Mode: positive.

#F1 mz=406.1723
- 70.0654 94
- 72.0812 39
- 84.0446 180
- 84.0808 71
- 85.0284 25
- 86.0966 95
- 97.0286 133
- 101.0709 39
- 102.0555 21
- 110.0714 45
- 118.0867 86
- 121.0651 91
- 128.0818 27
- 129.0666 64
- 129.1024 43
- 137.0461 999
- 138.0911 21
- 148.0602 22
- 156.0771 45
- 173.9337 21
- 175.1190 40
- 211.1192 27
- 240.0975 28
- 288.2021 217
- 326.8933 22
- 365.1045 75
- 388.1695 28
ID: Fragments with one fitting formula: 137.0461 C5H5N4O+, 129.0666 C5H9N2O2+, 121.0651 C8H9O+, 118.0867 C5H12NO2+, 97.0286 C5H5O2+, 86.0966 C5H12N+, 84.0808 C5H10N+, 84.0446 C4H6NO+, 70.0654 C4H8N+. Possible markers: 84.0446 (glutamate or glutamine fragment). Tentative formulas, best first: C18H24N5O6+ (score 0.32, explains 85%). RT = 23 s

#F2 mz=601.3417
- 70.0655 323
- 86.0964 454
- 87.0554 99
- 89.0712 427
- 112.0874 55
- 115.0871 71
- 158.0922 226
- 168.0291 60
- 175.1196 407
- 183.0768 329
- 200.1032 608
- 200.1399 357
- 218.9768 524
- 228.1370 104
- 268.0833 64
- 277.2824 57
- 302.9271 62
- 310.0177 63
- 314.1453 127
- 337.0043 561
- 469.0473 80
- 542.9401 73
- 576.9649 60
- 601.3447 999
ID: Fragments with one fitting formula: 158.0922 C6H12N3O2+, 115.0871 C5H11N2O+, 112.0874 C5H10N3+, 89.0712 C3H9N2O+, 87.0554 C3H7N2O+, 86.0964 C5H12N+, 70.0655 C4H8N+. Possible markers: 86.0964 (leucine or isoleucine immonium), 70.0655 (proline immonium). RT = 21 s

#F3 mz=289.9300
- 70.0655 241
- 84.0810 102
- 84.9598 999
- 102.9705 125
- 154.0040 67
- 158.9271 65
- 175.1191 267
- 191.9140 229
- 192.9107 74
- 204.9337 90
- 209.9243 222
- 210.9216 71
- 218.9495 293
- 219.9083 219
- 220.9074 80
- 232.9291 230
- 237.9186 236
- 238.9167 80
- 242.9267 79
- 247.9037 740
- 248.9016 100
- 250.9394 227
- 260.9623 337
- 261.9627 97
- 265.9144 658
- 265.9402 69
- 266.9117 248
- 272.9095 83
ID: Reads as inorganic or metal-containing ion. Confidence 0.65. RT = 13 s

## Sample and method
Organism or sample type: Mus musculus
Acquired on: Q Exactive
Extract: methanol-water (1:1)
Method: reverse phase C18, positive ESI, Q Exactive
Title: ABX 3D Mouse Plates 1-16
MassIVE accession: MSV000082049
